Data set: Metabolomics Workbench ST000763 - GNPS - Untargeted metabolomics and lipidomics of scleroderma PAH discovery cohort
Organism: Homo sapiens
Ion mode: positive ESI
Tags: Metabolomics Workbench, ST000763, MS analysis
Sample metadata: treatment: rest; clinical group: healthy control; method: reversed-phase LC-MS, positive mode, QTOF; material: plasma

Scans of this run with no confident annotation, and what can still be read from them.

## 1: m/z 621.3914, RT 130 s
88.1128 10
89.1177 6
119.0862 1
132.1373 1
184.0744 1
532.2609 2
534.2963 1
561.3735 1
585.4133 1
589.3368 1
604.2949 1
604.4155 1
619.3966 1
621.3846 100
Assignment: Neutral losses: HCl to 585.4133. Fragments with one fitting formula: 119.0862 C9H11+, 88.1128 C5H14N+.

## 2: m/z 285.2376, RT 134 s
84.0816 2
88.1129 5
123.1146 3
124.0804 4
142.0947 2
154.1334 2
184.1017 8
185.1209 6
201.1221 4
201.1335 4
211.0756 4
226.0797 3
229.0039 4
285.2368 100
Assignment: Fragments with one fitting formula: 154.1334 C8H16N3+, 88.1129 C5H14N+, 84.0816 C5H10N+. Possible markers: 84.0816 (lysine or pipecolate immonium).

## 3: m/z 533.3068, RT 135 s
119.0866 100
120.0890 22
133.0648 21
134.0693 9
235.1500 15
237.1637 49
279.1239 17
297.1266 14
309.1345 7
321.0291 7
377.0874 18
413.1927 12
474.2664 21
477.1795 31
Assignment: Fragments with one fitting formula: 119.0866 C9H11+.

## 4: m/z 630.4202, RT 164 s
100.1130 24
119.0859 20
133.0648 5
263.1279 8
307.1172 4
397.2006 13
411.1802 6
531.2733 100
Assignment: Fragments with one fitting formula: 119.0859 C9H11+, 100.1130 C6H14N+.

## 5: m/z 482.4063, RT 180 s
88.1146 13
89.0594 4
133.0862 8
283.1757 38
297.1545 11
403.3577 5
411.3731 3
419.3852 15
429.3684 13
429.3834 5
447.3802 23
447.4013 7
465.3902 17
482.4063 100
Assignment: Composition C25H56NO7+; not identified further. A better scan would help confirm this.

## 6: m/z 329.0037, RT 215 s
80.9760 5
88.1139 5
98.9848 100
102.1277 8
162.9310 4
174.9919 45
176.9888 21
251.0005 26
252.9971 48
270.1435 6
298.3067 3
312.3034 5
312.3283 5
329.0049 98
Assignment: C10H14KN2O4S2+; most likely C10H14N2O4S2 as [M+K]+. No structure assigned. Likely class: Benzene and substituted derivatives. A better scan would help confirm this. (p = 0.91).
Annotated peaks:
  98.9848 C2H4KO2+
  176.9888 C6H6KN2S+
  251.0005 C9H10KNO3S+•
  329.0049 precursor

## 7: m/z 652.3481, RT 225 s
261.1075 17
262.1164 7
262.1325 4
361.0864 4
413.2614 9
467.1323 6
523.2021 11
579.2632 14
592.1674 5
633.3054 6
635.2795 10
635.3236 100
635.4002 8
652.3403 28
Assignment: Ion formula probably C34H56NO7P2+. (p = 0.57).
Annotated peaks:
  523.2021 C26H37O7P2+
  579.2632 C30H45O7P2+
  635.3236 C34H53O7P2+

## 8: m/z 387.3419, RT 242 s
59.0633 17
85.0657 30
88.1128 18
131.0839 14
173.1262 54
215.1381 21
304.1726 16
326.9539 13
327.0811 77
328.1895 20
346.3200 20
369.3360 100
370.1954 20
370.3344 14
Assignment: Fragments with one fitting formula: 88.1128 C5H14N+, 85.0657 C5H9O+.

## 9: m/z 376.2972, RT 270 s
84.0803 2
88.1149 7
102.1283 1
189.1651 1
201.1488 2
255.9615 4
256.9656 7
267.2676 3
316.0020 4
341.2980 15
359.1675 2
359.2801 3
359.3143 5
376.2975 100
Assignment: Fragments with one fitting formula: 102.1283 C6H16N+, 84.0803 C5H10N+.

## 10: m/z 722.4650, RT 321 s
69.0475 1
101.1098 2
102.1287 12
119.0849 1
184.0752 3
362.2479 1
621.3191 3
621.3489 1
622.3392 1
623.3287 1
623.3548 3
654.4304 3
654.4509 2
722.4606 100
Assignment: Fragments with one fitting formula: 119.0849 C9H11+, 102.1287 C6H16N+.

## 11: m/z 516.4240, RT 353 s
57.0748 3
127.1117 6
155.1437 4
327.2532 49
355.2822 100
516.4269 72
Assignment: Composition C29H58NO6+; not identified further.

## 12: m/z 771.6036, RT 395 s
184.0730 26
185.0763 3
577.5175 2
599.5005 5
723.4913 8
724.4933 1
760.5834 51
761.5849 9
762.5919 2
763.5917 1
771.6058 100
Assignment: Ion formula probably C43H84N2O7P+. Another ion of the same compound would help confirm this.

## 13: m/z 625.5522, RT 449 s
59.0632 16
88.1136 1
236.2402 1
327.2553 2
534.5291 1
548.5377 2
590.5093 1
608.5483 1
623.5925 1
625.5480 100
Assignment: Composition C37H73N2O5+; not identified further. Another ion of the same compound would help confirm this.

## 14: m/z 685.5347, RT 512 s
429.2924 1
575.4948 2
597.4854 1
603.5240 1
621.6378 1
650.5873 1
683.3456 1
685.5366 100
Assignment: Ion formula probably C41H74NaO6+. Another ion of the same compound would help confirm this.

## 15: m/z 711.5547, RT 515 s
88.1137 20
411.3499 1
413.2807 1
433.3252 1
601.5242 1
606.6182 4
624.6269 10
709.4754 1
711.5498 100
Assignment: Ion formula probably C43H76NaO6+. Another ion of the same compound would help confirm this.

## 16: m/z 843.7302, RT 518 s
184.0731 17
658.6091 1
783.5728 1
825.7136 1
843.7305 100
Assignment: Probably SM 44:1;O2, C49H99N2O6P, as [M+H]+. (p = 0.73).
Annotated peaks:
  184.0731 C5H15NO4P+
  843.7305 precursor

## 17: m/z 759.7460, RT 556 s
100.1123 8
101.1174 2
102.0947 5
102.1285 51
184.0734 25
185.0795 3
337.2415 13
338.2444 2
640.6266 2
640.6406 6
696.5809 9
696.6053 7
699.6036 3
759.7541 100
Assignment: Fragments with one fitting formula: 102.1285 C6H16N+, 100.1123 C6H14N+.

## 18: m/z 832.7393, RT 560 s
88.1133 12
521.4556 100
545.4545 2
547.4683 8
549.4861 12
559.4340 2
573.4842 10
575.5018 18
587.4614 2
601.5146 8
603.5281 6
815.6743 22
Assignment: Composition C52H98NO6+; not identified further. Likely class: Glycerolipids. A better scan would help confirm this. (p = 0.92).
Annotated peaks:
  521.4556 C33H61O4+
  549.4861 C35H65O4+
  575.5018 C37H67O4+

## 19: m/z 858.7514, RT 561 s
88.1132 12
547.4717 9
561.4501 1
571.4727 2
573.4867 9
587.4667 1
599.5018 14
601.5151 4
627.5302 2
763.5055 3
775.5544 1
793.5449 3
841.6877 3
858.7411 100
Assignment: Composition C54H100NO6+; not identified further. Likely class: Glycerolipids. A better scan would help confirm this. (p = 0.93).
Annotated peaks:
  547.4717 C35H63O4+
  561.4501 C35H61O5+
  571.4727 C37H63O4+
  573.4867 C37H65O4+
  587.4667 C37H63O5+
  599.5018 C39H67O4+

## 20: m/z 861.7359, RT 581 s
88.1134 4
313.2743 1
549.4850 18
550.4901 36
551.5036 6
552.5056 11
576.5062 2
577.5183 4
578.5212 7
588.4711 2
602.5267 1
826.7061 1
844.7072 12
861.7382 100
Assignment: Composition C53H98NO7+; not identified further. The selected precursor is its M+1 isotope peak.

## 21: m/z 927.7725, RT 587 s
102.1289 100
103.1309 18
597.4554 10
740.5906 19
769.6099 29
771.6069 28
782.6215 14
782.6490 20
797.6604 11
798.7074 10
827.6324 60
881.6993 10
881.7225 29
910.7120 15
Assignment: Ion formula probably C57H103N2O7+. Another ion of the same compound would help confirm this.

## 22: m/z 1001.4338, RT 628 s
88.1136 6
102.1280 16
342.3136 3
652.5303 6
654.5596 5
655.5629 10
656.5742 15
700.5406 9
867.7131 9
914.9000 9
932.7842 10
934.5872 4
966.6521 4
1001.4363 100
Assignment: Fragments with one fitting formula: 102.1280 C6H16N+.

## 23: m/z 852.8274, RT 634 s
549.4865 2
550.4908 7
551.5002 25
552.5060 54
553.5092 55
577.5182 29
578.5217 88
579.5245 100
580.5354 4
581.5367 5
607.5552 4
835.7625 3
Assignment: Ion formula probably C54H108NO5+. The selected precursor is its M+2 isotope peak.

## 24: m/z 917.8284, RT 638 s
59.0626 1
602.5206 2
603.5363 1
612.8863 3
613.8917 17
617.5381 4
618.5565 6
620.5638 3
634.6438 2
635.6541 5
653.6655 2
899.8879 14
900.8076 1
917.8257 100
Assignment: Ion formula probably C57H109N2O6+. Another ion of the same compound would help confirm this.

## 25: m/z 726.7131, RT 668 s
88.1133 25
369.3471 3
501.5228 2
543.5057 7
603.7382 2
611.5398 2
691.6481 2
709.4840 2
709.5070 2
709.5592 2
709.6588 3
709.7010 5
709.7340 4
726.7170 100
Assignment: Ion formula probably C49H92NO2+.

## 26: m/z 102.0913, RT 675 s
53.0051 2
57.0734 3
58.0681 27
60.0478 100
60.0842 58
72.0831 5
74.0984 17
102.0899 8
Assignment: Ion formula probably C5H12NO+. Much of the strong signal is not assigned to this ion.

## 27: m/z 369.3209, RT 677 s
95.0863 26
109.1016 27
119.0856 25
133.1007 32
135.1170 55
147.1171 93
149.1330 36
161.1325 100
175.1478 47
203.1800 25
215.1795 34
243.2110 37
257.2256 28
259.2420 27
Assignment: Fragments with one fitting formula: 161.1325 C12H17+, 149.1330 C11H17+, 147.1171 C11H15+, 135.1170 C10H15+, 133.1007 C10H13+, 119.0856 C9H11+, 109.1016 C8H13+, 95.0863 C7H11+.

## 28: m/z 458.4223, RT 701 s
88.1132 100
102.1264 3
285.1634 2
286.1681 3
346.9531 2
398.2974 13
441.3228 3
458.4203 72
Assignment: Fragments with one fitting formula: 88.1132 C5H14N+. Tentative formulas, best first: C27H56NO4+ (score 0.19, explains 30%).

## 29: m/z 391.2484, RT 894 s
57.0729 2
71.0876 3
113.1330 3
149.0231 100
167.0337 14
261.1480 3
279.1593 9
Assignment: Tentative formulas, best first: C23H35O5+ (score 0.75, explains 87%). If right, neutral C23H34O5, [M+H]+. Under C23H35O5+: assigned ions: 279.1593 C16H23O4+, 167.0337 C8H7O4+, 149.0231 C8H5O3+.

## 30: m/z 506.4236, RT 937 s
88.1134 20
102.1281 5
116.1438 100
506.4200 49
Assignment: Fragments with one fitting formula: 116.1438 C7H18N+, 102.1281 C6H16N+.

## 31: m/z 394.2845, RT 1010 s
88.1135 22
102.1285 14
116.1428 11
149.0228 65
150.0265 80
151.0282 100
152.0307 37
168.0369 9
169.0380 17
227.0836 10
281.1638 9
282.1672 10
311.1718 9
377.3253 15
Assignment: Fragments with one fitting formula: 116.1428 C7H18N+, 102.1285 C6H16N+.
